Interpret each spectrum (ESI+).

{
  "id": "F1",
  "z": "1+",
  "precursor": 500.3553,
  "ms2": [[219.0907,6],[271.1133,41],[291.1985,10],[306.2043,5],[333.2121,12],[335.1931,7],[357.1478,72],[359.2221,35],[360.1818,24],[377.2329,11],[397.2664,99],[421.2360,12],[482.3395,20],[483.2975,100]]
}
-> The ion is C27H50NO7+. A better scan would help confirm this. Some main peaks are unassigned, so the spectrum may be mixed. Observed at 1036 s.

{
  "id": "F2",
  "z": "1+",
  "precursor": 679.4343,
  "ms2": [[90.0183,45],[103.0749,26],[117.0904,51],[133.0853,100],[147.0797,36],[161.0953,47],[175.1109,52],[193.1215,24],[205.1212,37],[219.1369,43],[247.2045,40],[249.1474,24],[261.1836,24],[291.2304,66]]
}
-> Small ions: 133.0853 C6H13O3+, 117.0904 C6H13O2+, 103.0749 C5H11O2+. Possible markers: 133.0853 (polyethylene glycol unit). Candidate ion formulas, none certain: C36H64NaO10+ 0.17. Observed at 1008 s.

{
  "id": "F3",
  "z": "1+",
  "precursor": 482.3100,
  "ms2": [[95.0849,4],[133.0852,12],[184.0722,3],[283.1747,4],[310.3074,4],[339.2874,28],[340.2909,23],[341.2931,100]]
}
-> Precursor loses C2H8NO4P to 341.2931. Small ions: 133.0852 C6H13O3+. Observed at 1102 s.

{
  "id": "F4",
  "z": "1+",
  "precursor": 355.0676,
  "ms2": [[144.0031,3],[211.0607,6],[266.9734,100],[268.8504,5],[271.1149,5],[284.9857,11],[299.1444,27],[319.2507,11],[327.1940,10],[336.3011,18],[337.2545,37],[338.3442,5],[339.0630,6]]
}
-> Reads as siloxane background ion. A better scan would help confirm this. Observed at 1096 s.

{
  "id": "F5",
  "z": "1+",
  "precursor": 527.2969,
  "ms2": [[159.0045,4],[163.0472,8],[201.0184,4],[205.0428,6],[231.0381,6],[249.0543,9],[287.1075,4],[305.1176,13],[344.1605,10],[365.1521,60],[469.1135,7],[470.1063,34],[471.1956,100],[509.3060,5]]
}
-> Tentative composition C31H43O7+. A better scan would help confirm this. Some main peaks are unassigned, so the spectrum may be mixed. Observed at 1163 s.

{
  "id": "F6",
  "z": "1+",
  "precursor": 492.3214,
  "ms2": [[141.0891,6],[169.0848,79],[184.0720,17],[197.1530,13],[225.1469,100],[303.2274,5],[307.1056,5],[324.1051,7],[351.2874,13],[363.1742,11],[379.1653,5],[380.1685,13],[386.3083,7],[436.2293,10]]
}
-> Tentative composition C28H47NO4P+. A better scan would help confirm this. Observed at 1046 s.

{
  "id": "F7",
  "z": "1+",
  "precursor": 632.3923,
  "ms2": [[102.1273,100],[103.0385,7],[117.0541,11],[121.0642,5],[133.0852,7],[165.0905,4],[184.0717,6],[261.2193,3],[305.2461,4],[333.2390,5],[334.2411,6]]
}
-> Small ions: 133.0852 C6H13O3+, 117.0541 C5H9O3+, 103.0385 C4H7O3+, 102.1273 C6H16N+. Observed at 1103 s.

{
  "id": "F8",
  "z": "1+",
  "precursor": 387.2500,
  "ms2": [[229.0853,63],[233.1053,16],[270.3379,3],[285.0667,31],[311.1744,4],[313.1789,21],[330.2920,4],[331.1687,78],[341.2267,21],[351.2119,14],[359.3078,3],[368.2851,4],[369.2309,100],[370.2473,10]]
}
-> Tentative composition C24H35O4+. Some main peaks are unassigned, so the spectrum may be mixed. Observed at 1130 s.

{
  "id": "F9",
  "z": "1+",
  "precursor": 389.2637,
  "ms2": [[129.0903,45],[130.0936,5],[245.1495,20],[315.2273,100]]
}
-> Small ions: 129.0903 C7H13O2+. Candidate ion formulas, none certain: C22H38NaO4+ 0.16. Observed at 1090 s.

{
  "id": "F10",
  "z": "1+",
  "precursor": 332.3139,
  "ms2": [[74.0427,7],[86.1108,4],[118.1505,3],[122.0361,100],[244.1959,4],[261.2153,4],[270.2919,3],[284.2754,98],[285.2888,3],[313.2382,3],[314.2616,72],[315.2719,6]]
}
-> The ion is C19H42NO3+. A better scan would help confirm this. Observed at 1164 s.

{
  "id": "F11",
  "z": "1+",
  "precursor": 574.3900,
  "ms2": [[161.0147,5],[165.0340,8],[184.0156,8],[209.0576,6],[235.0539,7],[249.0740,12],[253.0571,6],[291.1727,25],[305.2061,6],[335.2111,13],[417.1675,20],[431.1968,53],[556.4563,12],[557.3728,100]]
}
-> The ion is C30H56NO9+. A better scan would help confirm this. Observed at 1058 s.

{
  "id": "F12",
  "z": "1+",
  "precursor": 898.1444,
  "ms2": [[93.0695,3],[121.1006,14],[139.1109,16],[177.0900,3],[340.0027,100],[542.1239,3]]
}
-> Small ions: 139.1109 C9H15O+, 121.1006 C9H13+. Observed at 1144 s.

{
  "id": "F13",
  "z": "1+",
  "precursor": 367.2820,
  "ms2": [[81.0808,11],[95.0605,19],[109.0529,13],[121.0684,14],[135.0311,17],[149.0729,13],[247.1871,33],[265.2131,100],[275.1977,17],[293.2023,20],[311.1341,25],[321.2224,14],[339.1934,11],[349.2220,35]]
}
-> Tentative composition C22H39O4+. A better scan would help confirm this. Some main peaks are unassigned, so the spectrum may be mixed. Observed at 1124 s.

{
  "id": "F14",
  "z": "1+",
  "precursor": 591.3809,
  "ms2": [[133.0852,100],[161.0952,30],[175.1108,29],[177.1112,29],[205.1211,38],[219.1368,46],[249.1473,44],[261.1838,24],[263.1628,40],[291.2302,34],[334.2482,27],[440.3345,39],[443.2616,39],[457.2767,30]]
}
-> Small ions: 133.0852 C6H13O3+. Possible markers: 133.0852 (polyethylene glycol unit). Candidate ion formulas, none certain: C29H55N2O10+ 0.46. Observed at 1050 s.

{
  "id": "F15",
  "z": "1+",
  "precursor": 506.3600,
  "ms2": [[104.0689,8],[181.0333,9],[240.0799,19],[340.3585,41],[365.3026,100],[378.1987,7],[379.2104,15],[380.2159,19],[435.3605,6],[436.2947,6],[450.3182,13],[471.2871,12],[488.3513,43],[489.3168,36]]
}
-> The ion is C26H53NO6P+. A better scan would help confirm this. Observed at 1193 s.

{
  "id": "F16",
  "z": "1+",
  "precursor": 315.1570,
  "ms2": [[95.0852,1,"C7H11+"],[106.0859,1],[111.0800,1,"C7H11O+"],[118.0858,1],[139.0748,1,"C8H11O2+"],[177.0902,4,"C11H13O2+"],[187.1110,1,"C13H15O+"],[233.1499,3],[245.1499,3],[259.0953,6,"C15H15O4+"],[259.1685,1,"C17H23O2+"],[287.1629,3,"C18H23O3+"],[296.2933,1],[315.1577,100,"C19H23O4+ precursor"]]
}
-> Tentative composition C19H23O4+. A better scan would help confirm this. Observed at 1059 s.

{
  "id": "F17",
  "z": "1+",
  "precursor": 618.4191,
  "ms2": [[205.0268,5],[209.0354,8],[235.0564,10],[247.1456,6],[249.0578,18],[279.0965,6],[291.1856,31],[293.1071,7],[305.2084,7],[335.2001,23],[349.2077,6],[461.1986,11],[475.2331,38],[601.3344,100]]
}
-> Tentative composition C32H60NO10+. A better scan would help confirm this. Some main peaks are unassigned, so the spectrum may be mixed. Observed at 1034 s.

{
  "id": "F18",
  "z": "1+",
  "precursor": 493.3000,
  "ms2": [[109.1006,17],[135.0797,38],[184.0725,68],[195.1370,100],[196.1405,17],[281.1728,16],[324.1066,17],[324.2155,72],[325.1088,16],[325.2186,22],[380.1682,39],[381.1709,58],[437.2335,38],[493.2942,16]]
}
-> Small ions: 135.0797 C9H11O+, 109.1006 C8H13+. Observed at 1217 s.

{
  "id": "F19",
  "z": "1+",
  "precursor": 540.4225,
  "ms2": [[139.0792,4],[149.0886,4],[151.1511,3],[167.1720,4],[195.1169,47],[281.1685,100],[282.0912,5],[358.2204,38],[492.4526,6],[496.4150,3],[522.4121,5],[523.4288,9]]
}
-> Tentative composition C31H58NO6+. Observed at 1209 s.

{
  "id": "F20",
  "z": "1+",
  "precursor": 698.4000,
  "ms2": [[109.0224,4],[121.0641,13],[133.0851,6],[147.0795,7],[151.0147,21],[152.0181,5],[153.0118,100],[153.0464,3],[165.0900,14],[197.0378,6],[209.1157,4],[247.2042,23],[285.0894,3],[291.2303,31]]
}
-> Small ions: 133.0851 C6H13O3+, 121.0641 C8H9O+. Observed at 1007 s.

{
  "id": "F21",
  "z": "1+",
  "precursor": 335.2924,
  "ms2": [[95.0852,25,"C7H11+"],[97.1008,4,"C7H13+"],[109.1007,20,"C8H13+"],[121.1006,5,"C9H13+"],[123.1163,20,"C9H15+"],[135.1162,4,"C10H15+"],[137.1318,9,"C10H17+"],[141.1267,6,"C9H17O+"],[151.1473,4,"C11H19+"],[161.1317,6,"C12H17+"],[179.1422,4,"C12H19O+"],[299.2715,4,"C22H35+"],[317.2823,16,"C22H37O+"],[335.2927,100,"C22H39O2+ precursor"]]
}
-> Likely formula C22H38O2 ([M+H]+, ion C22H39O2+). Likely class: Fatty Acyls. Observed at 1123 s.

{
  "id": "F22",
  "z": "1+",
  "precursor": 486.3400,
  "ms2": [[121.0643,47,"C8H9O+"],[133.0853,56],[147.0798,8,"C10H11O+"],[165.0903,63,"C10H13O2+"],[177.1113,10],[209.1163,29,"C12H17O3+"],[227.1268,8,"C12H19O4+"],[247.2045,24,"C17H27O+"],[291.2306,36,"C19H31O2+"],[315.1788,81,"C16H27O6+"],[333.2383,92],[334.2415,29],[415.3159,100],[416.3191,51]]
}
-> Likely formula C26H44O7 ([M+NH4]+, ion C26H48NO7+). Observed at 1008 s.
Chance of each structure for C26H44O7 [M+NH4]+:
0.48 CCCCCCCCCc1ccc(OCCOCCOCCOCCOCCC(=O)O)cc1
0.52 other

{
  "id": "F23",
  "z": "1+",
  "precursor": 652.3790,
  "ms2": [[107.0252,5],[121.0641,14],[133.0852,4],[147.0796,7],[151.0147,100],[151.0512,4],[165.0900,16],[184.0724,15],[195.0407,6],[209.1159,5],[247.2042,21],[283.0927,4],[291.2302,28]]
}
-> Candidate ion formulas, none certain: C31H59NO11P+ 0.61. If C31H59NO11P+: assigned ions: 291.2302 C19H31O2+, 247.2042 C17H27O+, 209.1159 C12H17O3+, 195.0407 C6H12O5P+, 184.0724 C5H15NO4P+, 165.0900 C10H13O2+, 151.0512 C5H12O3P+, 151.0147 C4H8O4P+, 147.0796 C10H11O+, 133.0852 C6H13O3+, 121.0641 C8H9O+. Observed at 1022 s.

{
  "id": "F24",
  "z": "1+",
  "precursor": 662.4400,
  "ms2": [[103.0385,49,"C4H7O3+"],[117.0541,100,"C5H9O3+"],[117.0905,7,"C6H13O2+"],[121.0642,19,"C8H9O+"],[133.0853,15,"C6H13O3+"],[147.0797,12,"C10H11O+"],[149.0953,5,"C10H13O+"],[161.0800,15,"C7H13O4+"],[165.0902,23,"C10H13O2+"],[209.1161,8,"C12H17O3+"],[247.2043,35,"C17H27O+"],[261.2201,8,"C18H29O+"],[291.2305,49,"C19H31O2+"],[305.2460,12,"C20H33O2+"]]
}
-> [M+NH4]+ of C34H60O11; a weak lead is CCCCCCCCCc1ccc(OCCOCCOCCOCCOCCOCCOCCOCCOCC(=O)OC)cc1 or something close to it. Likely class: Phenol ethers. Observed at 1009 s.
Chance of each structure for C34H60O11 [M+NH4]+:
0.41 CCCCCCCCCc1ccc(OCCOCCOCCOCCOCCOCCOCCOCCOCC(=O)OC)cc1
0.17 CCCCCCCCCc1ccc(OCCOCCOCCOCCOCCOCCOCCOCCOCCC(=O)O)cc1
0.42 other

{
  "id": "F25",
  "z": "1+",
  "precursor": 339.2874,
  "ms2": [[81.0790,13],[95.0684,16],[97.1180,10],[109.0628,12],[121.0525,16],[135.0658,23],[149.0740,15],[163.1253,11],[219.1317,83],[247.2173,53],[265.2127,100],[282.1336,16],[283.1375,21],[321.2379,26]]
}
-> Tentative composition C21H39O3+. A better scan would help confirm this. Some main peaks are unassigned, so the spectrum may be mixed. Observed at 1089 s.

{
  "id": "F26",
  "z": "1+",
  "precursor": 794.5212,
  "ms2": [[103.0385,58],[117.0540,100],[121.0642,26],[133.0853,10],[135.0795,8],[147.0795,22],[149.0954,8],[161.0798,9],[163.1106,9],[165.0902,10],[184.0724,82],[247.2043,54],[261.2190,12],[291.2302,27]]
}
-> Small ions: 149.0954 C10H13O+, 135.0795 C9H11O+, 133.0853 C6H13O3+, 121.0642 C8H9O+, 117.0540 C5H9O3+, 103.0385 C4H7O3+. Observed at 963 s.

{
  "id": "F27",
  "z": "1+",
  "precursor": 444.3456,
  "ms2": [[169.8339,12],[178.7967,15],[201.1113,26],[257.1894,46,"C18H25O+"],[270.2782,100,"C17H36NO+"],[271.8012,11],[297.1837,18],[314.2098,28,"C20H28NO2+"],[315.1955,24],[353.2487,11],[371.2542,23],[427.3176,21,"C28H43O3+"],[432.0687,14]]
}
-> Tentative composition C28H46NO3+. Observed at 1018 s.

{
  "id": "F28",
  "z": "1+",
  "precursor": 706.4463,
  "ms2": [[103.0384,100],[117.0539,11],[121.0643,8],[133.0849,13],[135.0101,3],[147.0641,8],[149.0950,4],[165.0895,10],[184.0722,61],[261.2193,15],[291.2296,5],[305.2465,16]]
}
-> Small ions: 121.0643 C8H9O+, 117.0539 C5H9O3+, 103.0384 C4H7O3+. Candidate ion formulas, none certain: C39H64NO10+ 0.15. Observed at 1031 s.

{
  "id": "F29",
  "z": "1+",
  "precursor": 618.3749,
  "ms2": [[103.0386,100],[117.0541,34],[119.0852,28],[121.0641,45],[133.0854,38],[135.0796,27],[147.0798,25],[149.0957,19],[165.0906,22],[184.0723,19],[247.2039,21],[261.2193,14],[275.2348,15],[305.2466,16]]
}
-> Candidate ion formulas, none certain: C38H52NO6+ 0.56. If C38H52NO6+: peaks explained: 305.2466 C20H33O2+, 275.2348 C19H31O+, 261.2193 C18H29O+, 247.2039 C17H27O+, 165.0906 C10H13O2+, 149.0957 C10H13O+, 147.0798 C10H11O+, 135.0796 C9H11O+, 121.0641 C8H9O+, 119.0852 C9H11+, 117.0541 C5H9O3+, 103.0386 C4H7O3+. Observed at 1094 s.

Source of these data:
Sample origin: Homo sapiens
Instrument: LTQ Orbitrap Velos
Preparation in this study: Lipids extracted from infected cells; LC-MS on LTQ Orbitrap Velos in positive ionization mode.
Sample: time: 72 h post-infection; strain: 2B4; treatment: icSARS-CoV infection; dose: MOI 5; method: lipidomics, positive ionization, LTQ Orbitrap Velos; material: cells
Dataset: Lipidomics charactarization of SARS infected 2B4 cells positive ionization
